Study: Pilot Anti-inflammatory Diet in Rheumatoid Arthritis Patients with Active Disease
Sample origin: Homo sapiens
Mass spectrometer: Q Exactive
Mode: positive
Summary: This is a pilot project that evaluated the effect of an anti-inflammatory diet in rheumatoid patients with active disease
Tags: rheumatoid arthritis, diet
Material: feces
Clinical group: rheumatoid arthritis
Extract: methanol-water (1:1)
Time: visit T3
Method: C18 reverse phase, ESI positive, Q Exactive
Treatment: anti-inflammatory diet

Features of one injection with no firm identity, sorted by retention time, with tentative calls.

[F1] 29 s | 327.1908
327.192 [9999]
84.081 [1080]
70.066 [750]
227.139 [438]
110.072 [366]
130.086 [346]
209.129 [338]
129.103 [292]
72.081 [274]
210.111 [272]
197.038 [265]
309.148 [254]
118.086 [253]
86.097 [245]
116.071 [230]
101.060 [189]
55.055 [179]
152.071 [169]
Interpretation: Ion formula probably C16H27N2O5+. Another ion of the same compound would help confirm this.
Assigned peaks: 55.055 C4H7+; 70.066 C4H8N+; 72.081 C4H10N+; 84.081 C5H10N+; 86.097 C5H12N+; 101.060 C5H9O2+; 116.071 C5H10NO2+; 118.086 C5H12NO2+; 129.103 C6H13N2O+; 130.086 C6H12NO2+; 152.071 C8H10NO2+; 209.129 C11H17N2O2+; 227.139 C11H19N2O3+; 327.192 C16H27N2O5+ precursor

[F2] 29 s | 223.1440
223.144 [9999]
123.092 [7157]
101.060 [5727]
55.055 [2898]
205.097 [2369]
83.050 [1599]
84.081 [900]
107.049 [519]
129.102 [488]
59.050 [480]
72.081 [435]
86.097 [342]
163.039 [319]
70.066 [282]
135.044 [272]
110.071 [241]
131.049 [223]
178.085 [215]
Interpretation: Ion formula probably C12H19N2O2+.
Assigned peaks: 55.055 C4H7+; 59.050 C3H7O+; 72.081 C4H10N+; 83.050 C5H7O+; 84.081 C5H10N+; 86.097 C5H12N+; 101.060 C5H9O2+; 107.049 C7H7O+; 123.092 C7H11N2+; 129.102 C6H13N2O+ (loss of C6H6O); 223.144 C12H19N2O2+ precursor

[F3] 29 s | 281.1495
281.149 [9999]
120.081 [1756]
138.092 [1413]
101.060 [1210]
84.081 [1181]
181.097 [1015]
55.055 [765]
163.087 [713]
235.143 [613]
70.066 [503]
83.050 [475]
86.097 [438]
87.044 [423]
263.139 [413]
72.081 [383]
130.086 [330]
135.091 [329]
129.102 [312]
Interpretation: Ion C14H21N2O4+, likely [M+H]+ of C14H20N2O4; structure open. Likely class: Carboxylic acids and derivatives. This scan alone may not settle the call.
Chance of each structure for C14H20N2O4 [M+H]+: Val-Tyr, CC(C)C(N)C(=O)NC(Cc1ccc(O)cc1)C(=O)O: 14%; Tyrosyl-Valine, CC(C)C(NC(=O)C(N)Cc1ccc(O)cc1)C(=O)O: 4%; none of these: 82%
Assigned peaks: 55.055 C4H7+; 70.066 C4H8N+; 72.081 C4H10N+; 83.050 C5H7O+; 84.081 C5H10N+; 86.097 C5H12N+; 87.044 C4H7O2+; 101.060 C5H9O2+; 120.081 C8H10N+; 129.102 C6H13N2O+; 130.086 C6H12NO2+; 135.091 C8H11N2+; 138.092 C8H12NO+; 163.087 C9H11N2O+; 181.097 C9H13N2O2+; 263.139 C14H19N2O3+ (loss of H2O); 281.149 C14H21N2O4+ precursor

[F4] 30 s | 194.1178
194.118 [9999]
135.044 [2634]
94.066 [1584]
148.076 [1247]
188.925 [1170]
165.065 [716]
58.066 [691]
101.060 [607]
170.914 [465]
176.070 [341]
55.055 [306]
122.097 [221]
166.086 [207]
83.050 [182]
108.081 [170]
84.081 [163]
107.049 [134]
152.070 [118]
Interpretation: Ion formula probably C11H16NO2+. This scan alone may not settle the call.
Assigned peaks: 55.055 C4H7+; 58.066 C3H8N+; 83.050 C5H7O+; 84.081 C5H10N+; 94.066 C6H8N+; 101.060 C5H9O2+ (loss of C6H7N); 107.049 C7H7O+ (loss of C4H9NO); 108.081 C7H10N+ (loss of C4H6O2); 122.097 C8H12N+ (loss of C3H4O2); 135.044 C8H7O2+ (loss of C3H9N); 148.076 C9H10NO+ (loss of C2H6O); 152.070 C8H10NO2+ (loss of C3H6); 166.086 C9H12NO2+ (loss of C2H4); 194.118 C11H16NO2+ precursor

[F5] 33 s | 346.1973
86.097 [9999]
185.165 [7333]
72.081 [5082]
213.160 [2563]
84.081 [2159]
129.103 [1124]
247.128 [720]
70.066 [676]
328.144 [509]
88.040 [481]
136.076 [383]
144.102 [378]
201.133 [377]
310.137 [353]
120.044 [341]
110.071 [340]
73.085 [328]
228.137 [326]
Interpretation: Tentatively Leu-Asp-Val, CC(C)CC(N)C(=O)NC(CC(=O)O)C(=O)NC(C(=O)O)C(C)C or a related isomer (C15H27N3O6, [M+H]+). Likely class: Polypeptides.
Assigned peaks: 70.066 C4H8N+; 72.081 C4H10N+; 84.081 C5H10N+; 86.097 C5H12N+; 88.040 C3H6NO2+; 129.103 C6H13N2O+; 185.165 C10H21N2O+; 213.160 C11H21N2O2+; 247.128 C10H19N2O5+ (loss of C5H9NO)

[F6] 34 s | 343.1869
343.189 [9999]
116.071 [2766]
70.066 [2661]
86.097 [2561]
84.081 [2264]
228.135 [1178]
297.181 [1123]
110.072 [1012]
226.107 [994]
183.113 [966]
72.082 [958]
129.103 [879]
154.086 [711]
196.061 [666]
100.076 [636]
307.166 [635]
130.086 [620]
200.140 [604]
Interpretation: Ion formula probably C16H27N2O6+. This scan alone may not settle the call.
Assigned peaks: 70.066 C4H8N+; 72.082 C4H10N+; 84.081 C5H10N+; 86.097 C5H12N+; 100.076 C5H10NO+; 116.071 C5H10NO2+; 129.103 C6H13N2O+; 130.086 C6H12NO2+; 154.086 C8H12NO2+; 183.113 C9H15N2O2+; 196.061 C9H10NO4+; 297.181 C15H25N2O4+ (loss of CH2O2); 307.166 C16H23N2O4+ (loss of 2 H2O); 343.189 C16H27N2O6+ precursor

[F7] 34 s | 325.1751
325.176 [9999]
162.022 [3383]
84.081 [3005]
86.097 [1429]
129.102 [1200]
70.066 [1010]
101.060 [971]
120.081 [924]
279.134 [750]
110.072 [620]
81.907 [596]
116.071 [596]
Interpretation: Ion formula probably C16H25N2O5+. This scan alone may not settle the call.
Assigned peaks: 70.066 C4H8N+; 84.081 C5H10N+; 86.097 C5H12N+; 101.060 C5H9O2+; 116.071 C5H10NO2+; 120.081 C8H10N+; 129.102 C6H13N2O+; 279.134 C14H19N2O4+ (loss of C2H6O); 325.176 C16H25N2O5+ precursor

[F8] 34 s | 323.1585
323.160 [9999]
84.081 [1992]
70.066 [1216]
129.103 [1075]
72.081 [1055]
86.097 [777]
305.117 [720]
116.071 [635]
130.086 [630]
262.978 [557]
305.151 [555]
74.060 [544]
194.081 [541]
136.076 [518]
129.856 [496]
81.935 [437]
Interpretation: Low-mass fragments fit 136.076 C8H10NO+, 130.086 C6H12NO2+, 129.103 C6H13N2O+, 116.071 C5H10NO2+, 86.097 C5H12N+, 84.081 C5H10N+, 74.060 C3H8NO+, 72.081 C4H10N+, 70.066 C4H8N+. Commonly read as 136.076 (tyrosine immonium), 86.097 (leucine or isoleucine immonium), 84.081 (lysine or pipecolate immonium), though other structures fit. No formula scored well. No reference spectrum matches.

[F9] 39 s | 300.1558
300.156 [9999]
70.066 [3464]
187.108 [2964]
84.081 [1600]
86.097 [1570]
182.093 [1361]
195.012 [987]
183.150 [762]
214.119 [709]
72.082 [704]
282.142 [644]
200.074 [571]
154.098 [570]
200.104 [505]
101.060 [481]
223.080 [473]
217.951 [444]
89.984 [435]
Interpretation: Ion formula probably C13H22N3O5+. This scan alone may not settle the call.
Assigned peaks: 70.066 C4H8N+; 72.082 C4H10N+; 84.081 C5H10N+; 86.097 C5H12N+; 101.060 C5H9O2+; 154.098 C7H12N3O+; 182.093 C8H12N3O2+; 183.150 C10H19N2O+; 187.108 C8H15N2O3+; 200.104 C8H14N3O3+; 214.119 C9H16N3O3+ (loss of C4H6O2); 300.156 C13H22N3O5+ precursor

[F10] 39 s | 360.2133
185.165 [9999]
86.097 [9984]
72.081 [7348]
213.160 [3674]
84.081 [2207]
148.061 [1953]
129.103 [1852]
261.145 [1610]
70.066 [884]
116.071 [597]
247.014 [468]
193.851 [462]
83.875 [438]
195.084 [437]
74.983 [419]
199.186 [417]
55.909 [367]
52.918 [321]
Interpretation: Tentatively Leu-Val-Glu, CC(C)CC(N)C(=O)NC(C(=O)NC(CCC(=O)O)C(=O)O)C(C)C or a related isomer (C16H29N3O6, [M+H]+). Likely class: Polypeptides.
Chance of each structure for C16H29N3O6 [M+H]+: Val-Ile-Glu, CCC(C)C(NC(=O)C(N)C(C)C)C(=O)NC(CCC(=O)O)C(=O)O: 6%; Leu-Val-Glu, CC(C)CC(N)C(=O)NC(C(=O)NC(CCC(=O)O)C(=O)O)C(C)C: 4%; Ile-Val-Glu, CCC(C)C(N)C(=O)NC(C(=O)NC(CCC(=O)O)C(=O)O)C(C)C: 4%; none of these: 86%
Assigned peaks: 70.066 C4H8N+; 72.081 C4H10N+; 84.081 C5H10N+; 86.097 C5H12N+; 116.071 C5H10NO2+; 129.103 C6H13N2O+; 148.061 C5H10NO4+; 185.165 C10H21N2O+; 213.160 C11H21N2O2+; 261.145 C11H21N2O5+ (loss of C5H9NO)

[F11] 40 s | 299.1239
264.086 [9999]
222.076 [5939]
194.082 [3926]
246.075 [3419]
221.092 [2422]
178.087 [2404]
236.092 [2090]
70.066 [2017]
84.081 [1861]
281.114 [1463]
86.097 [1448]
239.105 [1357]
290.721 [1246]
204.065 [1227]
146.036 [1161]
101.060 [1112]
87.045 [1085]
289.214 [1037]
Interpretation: Ion formula C13H19N2O6+; adduct and structure open.
Assigned peaks: 70.066 C4H8N+; 84.081 C5H10N+; 86.097 C5H12N+; 87.045 C4H7O2+; 101.060 C5H9O2+; 146.036 C9H6O2+•; 178.087 C10H12NO2+; 194.082 C10H12NO3+; 204.065 C11H10NO3+ (loss of C2H9NO3); 221.092 C11H13N2O3+ (loss of C2H6O3); 222.076 C11H12NO4+ (loss of C2H7NO2); 236.092 C12H14NO4+ (loss of CH5NO2); 281.114 C13H17N2O5+ (loss of H2O)

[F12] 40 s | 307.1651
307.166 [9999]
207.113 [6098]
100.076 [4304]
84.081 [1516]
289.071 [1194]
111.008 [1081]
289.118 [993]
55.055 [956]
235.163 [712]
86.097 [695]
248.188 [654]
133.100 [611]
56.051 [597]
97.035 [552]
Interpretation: Ion formula probably C16H23N2O4+. Another ion of the same compound would help confirm this.
Assigned peaks: 55.055 C4H7+; 84.081 C5H10N+; 86.097 C5H12N+; 100.076 C5H10NO+; 111.008 C5H3O3+; 207.113 C11H15N2O2+; 307.166 C16H23N2O4+ precursor

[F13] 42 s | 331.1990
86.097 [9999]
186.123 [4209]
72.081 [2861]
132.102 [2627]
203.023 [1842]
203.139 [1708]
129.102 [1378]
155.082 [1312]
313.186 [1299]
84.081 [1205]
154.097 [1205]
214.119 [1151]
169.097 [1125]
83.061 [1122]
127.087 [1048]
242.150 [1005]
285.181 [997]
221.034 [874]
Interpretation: Tentatively Asn-Val-Val, CC(C)C(NC(=O)C(NC(=O)C(N)CC(N)=O)C(C)C)C(=O)O or a related isomer (C14H26N4O5, [M+H]+).
Chance of each structure for C14H26N4O5 [M+H]+: Asn-Val-Val, CC(C)C(NC(=O)C(NC(=O)C(N)CC(N)=O)C(C)C)C(=O)O: 35%; Gln-Ala-Leu, CC(C)CC(NC(=O)C(C)NC(=O)C(N)CCC(N)=O)C(=O)O: 4%; none of these: 61%
Assigned peaks: 72.081 C4H10N+; 83.061 C4H7N2+; 84.081 C5H10N+; 86.097 C5H12N+; 127.087 C6H11N2O+; 129.102 C6H13N2O+; 132.102 C6H14NO2+; 154.097 C7H12N3O+; 155.082 C7H11N2O2+; 169.097 C8H13N2O2+; 186.123 C8H16N3O2+; 203.139 C9H19N2O3+; 214.119 C9H16N3O3+; 242.150 C11H20N3O3+ (loss of C3H7NO2)

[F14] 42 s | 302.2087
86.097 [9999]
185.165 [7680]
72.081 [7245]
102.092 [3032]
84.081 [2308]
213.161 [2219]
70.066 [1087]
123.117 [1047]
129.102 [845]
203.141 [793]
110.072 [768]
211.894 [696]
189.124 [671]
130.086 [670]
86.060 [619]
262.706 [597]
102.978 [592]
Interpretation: Tentatively Ile-Val-Ala, CCC(C)C(N)C(=O)NC(C(=O)NC(C)C(=O)O)C(C)C or a related isomer (C14H27N3O4, [M+H]+).
Chance of each structure for C14H27N3O4 [M+H]+: Ile-Val-Ala, CCC(C)C(N)C(=O)NC(C(=O)NC(C)C(=O)O)C(C)C: 24%; Val-Ile-Ala, CCC(C)C(NC(=O)C(N)C(C)C)C(=O)NC(C)C(=O)O: 4%; Leu-Val-Ala, CC(C)CC(N)C(=O)NC(C(=O)NC(C)C(=O)O)C(C)C: 3%; none of these: 69%
Assigned peaks: 70.066 C4H8N+; 72.081 C4H10N+; 84.081 C5H10N+; 86.060 C4H8NO+; 86.097 C5H12N+; 102.092 C5H12NO+; 110.072 C5H8N3+; 123.117 C9H15+; 129.102 C6H13N2O+; 130.086 C6H12NO2+; 185.165 C10H21N2O+; 189.124 C8H17N2O3+; 213.161 C11H21N2O2+ (loss of C3H7NO2)

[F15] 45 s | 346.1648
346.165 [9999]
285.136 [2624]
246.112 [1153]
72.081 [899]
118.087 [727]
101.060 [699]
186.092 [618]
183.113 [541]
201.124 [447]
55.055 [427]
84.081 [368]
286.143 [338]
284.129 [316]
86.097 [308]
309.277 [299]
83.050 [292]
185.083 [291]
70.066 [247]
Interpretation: Low-mass fragments fit 118.087 C5H12NO2+, 101.060 C5H9O2+, 86.097 C5H12N+, 84.081 C5H10N+, 72.081 C4H10N+. No formula scored well. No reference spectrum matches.

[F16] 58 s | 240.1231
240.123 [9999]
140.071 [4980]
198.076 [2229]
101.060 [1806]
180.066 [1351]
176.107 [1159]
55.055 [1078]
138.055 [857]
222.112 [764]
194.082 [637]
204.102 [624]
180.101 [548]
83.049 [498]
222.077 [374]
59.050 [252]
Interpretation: Ion C12H18NO4+, likely [M+H]+ of C12H17NO4; structure open. This scan alone may not settle the call.
Assigned peaks: 55.055 C4H7+; 59.050 C3H7O+; 83.049 C5H7O+; 101.060 C5H9O2+; 138.055 C7H8NO2+; 140.071 C7H10NO2+; 176.107 C11H14NO+ (loss of CH2O2 + H2O); 180.066 C9H10NO3+ (loss of C3H8O); 180.101 C10H14NO2+ (loss of C2H4O2); 194.082 C10H12NO3+ (loss of C2H6O); 198.076 C9H12NO4+ (loss of C3H6); 204.102 C12H14NO2+ (loss of 2 H2O); 240.123 C12H18NO4+ precursor

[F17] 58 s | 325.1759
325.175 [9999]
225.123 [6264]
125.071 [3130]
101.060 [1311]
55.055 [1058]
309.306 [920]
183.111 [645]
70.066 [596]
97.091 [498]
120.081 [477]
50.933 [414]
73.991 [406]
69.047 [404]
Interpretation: Low-mass fragments fit 125.071 C6H9N2O+, 120.081 C8H10N+, 101.060 C5H9O2+. Tentative formulas, best first: C16H25N2O5+ (50% of fragment height). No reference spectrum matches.

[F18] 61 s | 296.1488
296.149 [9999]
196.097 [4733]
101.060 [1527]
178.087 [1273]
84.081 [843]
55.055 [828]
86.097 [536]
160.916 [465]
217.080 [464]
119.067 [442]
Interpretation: Ion formula probably C15H22NO5+.
Assigned peaks: 55.055 C4H7+; 84.081 C5H10N+; 86.097 C5H12N+; 101.060 C5H9O2+; 178.087 C10H12NO2+; 196.097 C10H14NO3+; 296.149 C15H22NO5+ precursor

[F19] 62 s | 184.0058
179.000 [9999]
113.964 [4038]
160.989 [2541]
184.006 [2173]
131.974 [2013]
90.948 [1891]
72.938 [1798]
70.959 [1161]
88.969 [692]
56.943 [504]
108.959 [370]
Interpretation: Reads as inorganic or metal-containing ion.

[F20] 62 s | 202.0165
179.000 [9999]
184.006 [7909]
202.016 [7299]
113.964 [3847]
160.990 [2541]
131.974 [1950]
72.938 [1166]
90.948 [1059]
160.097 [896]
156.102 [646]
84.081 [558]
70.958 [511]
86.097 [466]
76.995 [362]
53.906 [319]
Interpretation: Probably not a sample metabolite as such: iron adduct ion, FeC6H12NO3+.

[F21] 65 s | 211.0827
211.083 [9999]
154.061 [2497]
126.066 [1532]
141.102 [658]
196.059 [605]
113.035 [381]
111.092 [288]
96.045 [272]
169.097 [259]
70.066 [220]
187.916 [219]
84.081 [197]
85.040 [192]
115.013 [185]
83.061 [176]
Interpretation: Likely 1,3,7-trimethyluric acid, Cn1c(=O)c2c(nc(O)n2C)n(C)c1=O (C8H10N4O3, [M+H]+). Likely class: Imidazopyrimidines.
Chance of each structure for C8H10N4O3 [M+H]+: 1,3,7-trimethyluric acid, Cn1c(=O)c2c(nc(O)n2C)n(C)c1=O: 72%; 1,3,9-trimethyluric acid, Cn1c(=O)c2[nH]c(=O)n(C)c2n(C)c1=O: 6%; 1,7,9-trimethyl-3H-purine-2,6,8-trione, Cn1c(=O)[nH]c2c(c1=O)n(C)c(=O)n2C: 6%; none of these: 16%
Assigned peaks: 70.066 C4H8N+; 83.061 C4H7N2+; 84.081 C5H10N+; 85.040 C3H5N2O+; 96.045 C5H6NO+; 111.092 C6H11N2+ (loss of C2N2O3); 113.035 C4H5N2O2+ (loss of C4H6N2O); 115.013 C3H3N2O3+ (loss of C5H8N2); 126.066 C5H8N3O+ (loss of C3H3NO2); 154.061 C6H8N3O2+ (loss of C2H3NO); 196.059 C7H8N4O3+•; 211.083 C8H11N4O3+ precursor

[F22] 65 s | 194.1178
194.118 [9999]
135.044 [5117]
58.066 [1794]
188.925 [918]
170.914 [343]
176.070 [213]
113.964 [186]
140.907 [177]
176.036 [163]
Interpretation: Tentatively (4-carboxyphenyl)methyl-trimethylazanium, C[N+](C)(C)Cc1ccc(C(=O)O)cc1 (C11H16NO2, [M]+).
Chance of each structure for C11H16NO2 [M]+: (4-carboxyphenyl)methyl-trimethylazanium, C[N+](C)(C)Cc1ccc(C(=O)O)cc1: 67%; (3-carboxyphenyl)methyl-trimethylazanium, C[N+](C)(C)Cc1cccc(C(=O)O)c1: 3%; none of these: 30%
Assigned peaks: 58.066 C3H8N+; 135.044 C8H7O2+ (loss of C3H9N); 194.118 C11H16NO2+ precursor

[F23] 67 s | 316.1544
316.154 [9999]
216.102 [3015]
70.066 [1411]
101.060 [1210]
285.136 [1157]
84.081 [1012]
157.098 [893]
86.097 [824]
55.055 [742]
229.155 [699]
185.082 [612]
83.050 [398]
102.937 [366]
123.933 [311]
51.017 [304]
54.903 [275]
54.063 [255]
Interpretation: Tentative formulas, best first: C18H22NO4+ (55% of fragment height). If C18H22NO4+: fragments: 216.102 C13H14NO2+, 185.082 C9H13O4+, 101.060 C5H9O2+, 86.097 C5H12N+, 84.081 C5H10N+, 83.050 C5H7O+, 70.066 C4H8N+, 55.055 C4H7+. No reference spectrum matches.

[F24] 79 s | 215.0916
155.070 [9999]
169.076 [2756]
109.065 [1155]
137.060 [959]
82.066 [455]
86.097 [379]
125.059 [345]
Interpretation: Ion formula probably C10H15O5+.
Assigned peaks: 109.065 C7H9O+; 137.060 C8H9O2+ (loss of C2H6O3); 155.070 C8H11O3+ (loss of C2H4O2)

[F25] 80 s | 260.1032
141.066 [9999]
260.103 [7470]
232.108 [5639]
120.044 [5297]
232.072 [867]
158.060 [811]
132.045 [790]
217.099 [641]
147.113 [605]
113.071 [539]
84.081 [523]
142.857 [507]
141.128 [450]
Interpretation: Ion formula probably C13H14N3O3+.
Assigned peaks: 84.081 C5H10N+; 113.071 C5H9N2O+; 120.044 C7H6NO+; 132.045 C8H6NO+; 141.066 C6H9N2O2+; 158.060 C10H8NO+; 232.072 C11H10N3O3+ (loss of C2H4); 232.108 C12H14N3O2+ (loss of CO); 260.103 C13H14N3O3+ precursor
